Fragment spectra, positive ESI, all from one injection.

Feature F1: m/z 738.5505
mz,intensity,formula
126.013,3,
184.073,7,
226.953,4,
413.267,6,
414.276,4,C22H41NO4P+
480.291,4,C25H43N3O4P+
484.314,4,C26H47NO5P+
602.307,3,
680.494,3,C39H71NO6P+ loss of C2H6N2
738.549,100,precursor
What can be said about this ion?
Best ion formula, uncertain: C41H77N3O6P+. Another ion of the same compound would help confirm this. tR 8.5 min.

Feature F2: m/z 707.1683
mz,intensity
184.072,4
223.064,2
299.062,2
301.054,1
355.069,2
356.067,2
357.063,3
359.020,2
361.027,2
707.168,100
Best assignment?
Reads as siloxane background ion. This scan alone may not settle the call. tR 8.6 min.

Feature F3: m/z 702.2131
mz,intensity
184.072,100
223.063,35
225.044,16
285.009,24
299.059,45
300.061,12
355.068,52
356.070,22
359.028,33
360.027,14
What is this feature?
Reads as siloxane background ion. tR 8.6 min.

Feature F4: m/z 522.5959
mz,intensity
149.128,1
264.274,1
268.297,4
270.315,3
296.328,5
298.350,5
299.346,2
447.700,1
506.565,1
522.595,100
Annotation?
Best ion formula, uncertain: C36H76N+. tR 8.6 min.

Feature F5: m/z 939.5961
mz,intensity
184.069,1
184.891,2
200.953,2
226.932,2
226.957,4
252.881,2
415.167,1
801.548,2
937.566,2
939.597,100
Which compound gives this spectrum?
Best ion formula, uncertain: C51H88O13P+. This scan alone may not settle the call. tR 8.6 min.

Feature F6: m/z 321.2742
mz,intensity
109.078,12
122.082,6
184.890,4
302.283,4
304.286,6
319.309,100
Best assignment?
Best ion formula, uncertain: C19H38NaO2+. Another ion of the same compound would help confirm this. Much of the strong signal is not assigned to this ion. tR 8.7 min.

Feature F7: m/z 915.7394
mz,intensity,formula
216.915,13,
226.952,12,
469.354,100,C27H49O6+
470.298,9,
470.366,48,
471.351,15,
485.355,23,
912.629,26,
913.622,12,
913.665,18,
What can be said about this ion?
Best ion formula, uncertain: C58H100NaO6+. This scan alone may not settle the call. tR 8.8 min.
Chance of each structure for C29H50O3 [2M+Na]+: Tocopherylquinone, CC1=C(C)C(=O)C(CCC(C)(O)CCCC(C)CCCC(C)CCCC(C)C)=C(C)C1=O, p=0.30 | not listed, p=0.70

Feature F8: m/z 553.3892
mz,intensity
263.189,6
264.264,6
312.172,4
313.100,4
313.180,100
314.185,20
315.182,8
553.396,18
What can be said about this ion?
Best ion formula, uncertain: C30H58NaO5S+. tR 8.8 min.
Chance of each structure for C30H58O5S [M+Na]+: Didodecyl 3,3'-sulphinylbispropionate, CCCCCCCCCCCCOC(=O)CC[S+]([O-])CCC(=O)OCCCCCCCCCCCC, p=0.35 | not listed, p=0.65

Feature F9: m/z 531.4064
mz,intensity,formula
104.978,15,
104.999,100,C3H5O2S+
158.965,13,
159.009,7,C6H7O3S+
190.919,9,
200.957,12,
262.248,7,
345.208,12,C18H33O4S+ loss of C12H26O
529.390,7,
531.402,15,precursor
Identity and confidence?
[M+H]+ of C30H58O5S; a weak lead is Didodecyl 3,3'-sulphinylbispropionate, CCCCCCCCCCCCOC(=O)CC[S+]([O-])CCC(=O)OCCCCCCCCCCCC or something close to it. tR 8.9 min.
Chance of each structure for C30H58O5S [M+H]+: Didodecyl 3,3'-sulphinylbispropionate, CCCCCCCCCCCCOC(=O)CC[S+]([O-])CCC(=O)OCCCCCCCCCCCC, p=0.54 | not listed, p=0.46

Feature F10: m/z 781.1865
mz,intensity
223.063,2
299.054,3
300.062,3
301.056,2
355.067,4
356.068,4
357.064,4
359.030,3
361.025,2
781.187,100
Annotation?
Reads as siloxane background ion. tR 8.9 min.

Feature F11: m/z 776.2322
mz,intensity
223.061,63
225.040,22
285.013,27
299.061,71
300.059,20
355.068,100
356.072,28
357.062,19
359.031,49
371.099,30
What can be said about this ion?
Reads as siloxane background ion. tR 8.9 min.

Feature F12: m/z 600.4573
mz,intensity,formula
135.003,5,C5H4NaO3+
200.950,9,
532.467,100,
533.362,5,
533.470,41,
534.480,5,
Annotation?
Best ion formula, uncertain: C35H63NNaO5+. Another ion of the same compound would help confirm this. tR 9.0 min.

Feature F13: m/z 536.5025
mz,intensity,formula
250.253,10,C17H32N+
262.252,100,C18H32N+
263.256,19,
280.262,17,C18H34NO+
What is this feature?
Tentatively the lipid Cer 34:2;O2 (C34H65NO3, [M+H]+). tR 9.0 min.

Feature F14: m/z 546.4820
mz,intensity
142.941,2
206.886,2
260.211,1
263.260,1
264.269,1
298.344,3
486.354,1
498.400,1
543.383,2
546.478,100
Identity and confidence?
Best ion formula, uncertain: C33H65NNaO3+. This scan alone may not settle the call. tR 9.1 min.

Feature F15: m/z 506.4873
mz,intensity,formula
208.202,6,
238.248,11,
250.182,5,
250.251,100,C17H32N+
251.252,14,
264.266,6,C18H34N+
268.259,15,C17H34NO+
What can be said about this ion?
Tentatively the lipid Cer 33:1;O2 (C33H65NO3, [M+H-H2O]+). This scan alone may not settle the call. tR 9.1 min.

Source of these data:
Source given for the study: animalia
Mass spectrometer: maXis
Preparation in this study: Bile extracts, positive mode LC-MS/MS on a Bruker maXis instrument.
Material: bile
Method: positive mode LC-MS/MS, maXis
Title: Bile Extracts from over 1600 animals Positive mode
Keywords: Bile Acids, Animals, Bile Salts
